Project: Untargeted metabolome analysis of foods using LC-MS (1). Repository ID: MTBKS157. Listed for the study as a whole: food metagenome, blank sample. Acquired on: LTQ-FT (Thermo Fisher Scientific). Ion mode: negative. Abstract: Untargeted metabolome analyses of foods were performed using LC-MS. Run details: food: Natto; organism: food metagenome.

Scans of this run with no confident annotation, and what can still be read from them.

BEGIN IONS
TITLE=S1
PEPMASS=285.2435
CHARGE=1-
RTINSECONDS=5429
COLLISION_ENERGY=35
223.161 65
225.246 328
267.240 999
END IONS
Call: Tentative composition C17H33O3-. This scan alone may not settle the call. Some main peaks are unassigned, so the spectrum may be mixed.

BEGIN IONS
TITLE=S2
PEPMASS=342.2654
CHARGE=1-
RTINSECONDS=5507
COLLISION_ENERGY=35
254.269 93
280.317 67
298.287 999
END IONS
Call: Tentative composition C19H36NO4-. This scan alone may not settle the call. Some main peaks are unassigned, so the spectrum may be mixed.

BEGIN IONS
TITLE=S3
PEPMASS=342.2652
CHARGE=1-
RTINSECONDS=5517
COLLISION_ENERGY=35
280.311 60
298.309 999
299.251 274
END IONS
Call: Tentative composition C19H36NO4-. This scan alone may not settle the call. Some main peaks are unassigned, so the spectrum may be mixed.

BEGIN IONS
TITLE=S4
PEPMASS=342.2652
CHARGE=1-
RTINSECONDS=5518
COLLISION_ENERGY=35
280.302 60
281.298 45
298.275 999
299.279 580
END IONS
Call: Tentative composition C19H36NO4-.
Peaks:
298.275 C18H36NO2- loss of CO2

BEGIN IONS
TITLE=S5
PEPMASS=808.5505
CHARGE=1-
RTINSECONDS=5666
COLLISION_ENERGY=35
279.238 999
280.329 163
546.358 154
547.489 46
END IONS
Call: Tentative composition C45H79NO9P-. Some main peaks are unassigned, so the spectrum may be mixed.

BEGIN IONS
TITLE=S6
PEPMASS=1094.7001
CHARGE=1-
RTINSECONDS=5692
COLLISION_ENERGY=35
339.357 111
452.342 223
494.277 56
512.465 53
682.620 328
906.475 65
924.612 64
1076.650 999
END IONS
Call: Tentative composition C55H96N7O15-. Some main peaks are unassigned, so the spectrum may be mixed.

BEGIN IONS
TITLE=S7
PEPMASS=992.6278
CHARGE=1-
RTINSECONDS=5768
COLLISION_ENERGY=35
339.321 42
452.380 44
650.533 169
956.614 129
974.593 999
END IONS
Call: Tentative composition C46H82N13O11-. This scan alone may not settle the call.
Peaks:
956.614 C46H78N13O9- loss of 2 H2O
339.321 C18H39N6-
Structure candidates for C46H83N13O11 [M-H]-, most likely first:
CCCC(NC(=O)C(NC(=O)C(NC(=O)C(NC(=O)CNC(=O)CN(C)C(C)=O)C(C)C)C(C)CC)C(C)O)C(=O)NC(C(=O)NC(CCCN=C(N)N)C(=O)N1CCCC1C(=O)NCC)C(C)CC 24%
none of these 76%

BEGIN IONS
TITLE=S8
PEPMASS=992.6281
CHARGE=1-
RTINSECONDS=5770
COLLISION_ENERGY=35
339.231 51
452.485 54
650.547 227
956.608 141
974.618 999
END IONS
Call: Tentative composition C46H82N13O11-.
Peaks:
974.618 C46H80N13O10- loss of H2O
956.608 C46H78N13O9- loss of 2 H2O
452.485 C30H62NO-
Structure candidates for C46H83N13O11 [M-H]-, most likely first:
CCCC(NC(=O)C(NC(=O)C(NC(=O)C(NC(=O)CNC(=O)CN(C)C(C)=O)C(C)C)C(C)CC)C(C)O)C(=O)NC(C(=O)NC(CCCN=C(N)N)C(=O)N1CCCC1C(=O)NCC)C(C)CC 39%
none of these 61%

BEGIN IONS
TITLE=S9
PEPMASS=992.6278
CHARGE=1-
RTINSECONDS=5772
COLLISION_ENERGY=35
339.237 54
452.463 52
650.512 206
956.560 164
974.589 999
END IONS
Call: Tentative composition C46H82N13O11-. This scan alone may not settle the call.
Structure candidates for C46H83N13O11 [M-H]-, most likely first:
CCCC(NC(=O)C(NC(=O)C(NC(=O)C(NC(=O)CNC(=O)CN(C)C(C)=O)C(C)C)C(C)CC)C(C)O)C(=O)NC(C(=O)NC(CCCN=C(N)N)C(=O)N1CCCC1C(=O)NCC)C(C)CC 24%
none of these 76%

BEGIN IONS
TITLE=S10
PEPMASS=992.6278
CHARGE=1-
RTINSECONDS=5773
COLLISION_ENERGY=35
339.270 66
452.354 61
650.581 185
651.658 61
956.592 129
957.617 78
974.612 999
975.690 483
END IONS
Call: Tentative composition C46H82N13O11-.
Peaks:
974.612 C46H80N13O10- loss of H2O
Structure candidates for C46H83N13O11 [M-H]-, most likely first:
CCCC(NC(=O)C(NC(=O)C(NC(=O)C(NC(=O)CNC(=O)CN(C)C(C)=O)C(C)C)C(C)CC)C(C)O)C(=O)NC(C(=O)NC(CCCN=C(N)N)C(=O)N1CCCC1C(=O)NCC)C(C)CC 39%
none of these 61%

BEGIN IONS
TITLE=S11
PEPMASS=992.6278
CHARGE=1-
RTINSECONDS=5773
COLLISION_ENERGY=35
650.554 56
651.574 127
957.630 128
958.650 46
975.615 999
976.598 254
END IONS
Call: Tentative composition C46H82N13O11-. This scan alone may not settle the call.
Peaks:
976.598 C45H78N13O11- loss of CH4
Structure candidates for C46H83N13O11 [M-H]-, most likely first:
CCCC(NC(=O)C(NC(=O)C(NC(=O)C(NC(=O)CNC(=O)CN(C)C(C)=O)C(C)C)C(C)CC)C(C)O)C(=O)NC(C(=O)NC(CCCN=C(N)N)C(=O)N1CCCC1C(=O)NCC)C(C)CC 24%
none of these 76%

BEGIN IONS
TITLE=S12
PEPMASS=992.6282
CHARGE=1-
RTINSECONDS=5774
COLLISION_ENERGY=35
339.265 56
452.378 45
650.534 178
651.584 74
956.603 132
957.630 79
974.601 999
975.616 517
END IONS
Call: Tentative composition C46H82N13O11-. This scan alone may not settle the call.
Peaks:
956.603 C46H78N13O9- loss of 2 H2O
Structure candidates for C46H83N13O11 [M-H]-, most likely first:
CCCC(NC(=O)C(NC(=O)C(NC(=O)C(NC(=O)CNC(=O)CN(C)C(C)=O)C(C)C)C(C)CC)C(C)O)C(=O)NC(C(=O)NC(CCCN=C(N)N)C(=O)N1CCCC1C(=O)NCC)C(C)CC 24%
none of these 76%

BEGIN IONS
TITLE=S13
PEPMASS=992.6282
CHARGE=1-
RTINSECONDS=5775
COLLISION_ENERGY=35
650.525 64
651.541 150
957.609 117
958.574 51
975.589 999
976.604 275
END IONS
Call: Tentative composition C46H82N13O11-. This scan alone may not settle the call.

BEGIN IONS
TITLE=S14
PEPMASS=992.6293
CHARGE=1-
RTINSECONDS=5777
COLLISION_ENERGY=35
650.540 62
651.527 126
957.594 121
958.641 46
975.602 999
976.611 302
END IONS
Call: Tentative composition C46H82N13O11-. This scan alone may not settle the call.
Peaks:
975.602 C46H79N12O11- loss of NH3
957.594 C46H77N12O10- loss of H2O + NH3
Structure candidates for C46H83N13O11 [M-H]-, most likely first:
CCCC(NC(=O)C(NC(=O)C(NC(=O)C(NC(=O)CNC(=O)CN(C)C(C)=O)C(C)C)C(C)CC)C(C)O)C(=O)NC(C(=O)NC(CCCN=C(N)N)C(=O)N1CCCC1C(=O)NCC)C(C)CC 24%
none of these 76%

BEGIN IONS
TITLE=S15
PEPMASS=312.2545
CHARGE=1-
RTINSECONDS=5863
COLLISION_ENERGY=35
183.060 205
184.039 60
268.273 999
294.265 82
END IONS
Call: Tentative composition C18H34NO3-. Some main peaks are unassigned, so the spectrum may be mixed.

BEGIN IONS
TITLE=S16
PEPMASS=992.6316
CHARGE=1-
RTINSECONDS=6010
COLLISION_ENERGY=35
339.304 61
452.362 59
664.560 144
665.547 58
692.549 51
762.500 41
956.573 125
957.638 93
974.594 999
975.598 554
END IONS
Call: Tentative composition C46H82N13O11-.
Peaks:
975.598 C46H79N12O11- loss of NH3
Structure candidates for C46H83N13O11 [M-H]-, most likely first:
CCCC(NC(=O)C(NC(=O)C(NC(=O)C(NC(=O)CNC(=O)CN(C)C(C)=O)C(C)C)C(C)CC)C(C)O)C(=O)NC(C(=O)NC(CCCN=C(N)N)C(=O)N1CCCC1C(=O)NCC)C(C)CC 45%
none of these 55%

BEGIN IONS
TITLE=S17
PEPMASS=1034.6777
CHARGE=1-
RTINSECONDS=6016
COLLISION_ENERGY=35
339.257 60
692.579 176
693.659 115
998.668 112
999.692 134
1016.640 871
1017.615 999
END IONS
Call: Tentative composition C53H92N7O13-.

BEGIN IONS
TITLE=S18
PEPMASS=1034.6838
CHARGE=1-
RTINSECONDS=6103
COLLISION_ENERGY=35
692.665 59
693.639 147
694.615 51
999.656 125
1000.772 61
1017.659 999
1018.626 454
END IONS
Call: Tentative composition C53H92N7O13-.
Peaks:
1017.659 C53H89N6O13- loss of NH3

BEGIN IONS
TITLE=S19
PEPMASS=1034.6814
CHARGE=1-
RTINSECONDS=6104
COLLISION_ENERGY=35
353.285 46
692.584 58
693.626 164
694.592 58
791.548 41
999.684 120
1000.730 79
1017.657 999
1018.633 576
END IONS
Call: Tentative composition C53H92N7O13-.
Peaks:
1017.657 C53H89N6O13- loss of NH3
Structure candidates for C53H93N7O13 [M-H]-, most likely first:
Surfactin C, CC(C)CCCCCCCCCC1CC(O)=NC(CCC(=O)O)C(O)=NC(CC(C)C)C(O)=NC(CC(C)C)C(O)=NC(C(C)C)C(O)=NC(CC(=O)O)C(O)=NC(CC(C)C)C(O)=NC(CC(C)C)C(=O)O1 11%
none of these 89%

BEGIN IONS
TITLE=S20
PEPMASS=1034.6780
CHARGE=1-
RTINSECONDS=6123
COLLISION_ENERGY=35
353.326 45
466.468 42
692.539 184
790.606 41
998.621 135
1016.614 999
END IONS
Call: Tentative composition C53H92N7O13-. This scan alone may not settle the call. Some main peaks are unassigned, so the spectrum may be mixed.

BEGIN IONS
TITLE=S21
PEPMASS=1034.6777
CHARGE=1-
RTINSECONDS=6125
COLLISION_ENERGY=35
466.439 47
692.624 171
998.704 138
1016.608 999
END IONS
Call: Tentative composition C53H92N7O13-. This scan alone may not settle the call. Some main peaks are unassigned, so the spectrum may be mixed.

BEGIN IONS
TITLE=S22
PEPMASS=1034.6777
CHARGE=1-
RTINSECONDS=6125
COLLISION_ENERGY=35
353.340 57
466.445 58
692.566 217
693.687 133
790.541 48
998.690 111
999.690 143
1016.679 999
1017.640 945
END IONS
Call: Tentative composition C53H92N7O13-.

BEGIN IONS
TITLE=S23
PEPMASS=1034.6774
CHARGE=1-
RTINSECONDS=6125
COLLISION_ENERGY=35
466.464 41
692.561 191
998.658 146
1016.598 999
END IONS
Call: Tentative composition C53H92N7O13-. This scan alone may not settle the call. Some main peaks are unassigned, so the spectrum may be mixed.

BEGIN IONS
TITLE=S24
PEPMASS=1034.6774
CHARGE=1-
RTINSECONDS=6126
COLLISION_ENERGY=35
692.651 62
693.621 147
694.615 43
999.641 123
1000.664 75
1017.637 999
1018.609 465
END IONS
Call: Tentative composition C53H92N7O13-. This scan alone may not settle the call.

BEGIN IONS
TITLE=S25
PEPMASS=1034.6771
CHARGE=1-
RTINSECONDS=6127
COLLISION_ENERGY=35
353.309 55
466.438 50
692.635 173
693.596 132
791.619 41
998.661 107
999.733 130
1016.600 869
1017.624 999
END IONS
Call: Tentative composition C53H92N7O13-. This scan alone may not settle the call. Some main peaks are unassigned, so the spectrum may be mixed.
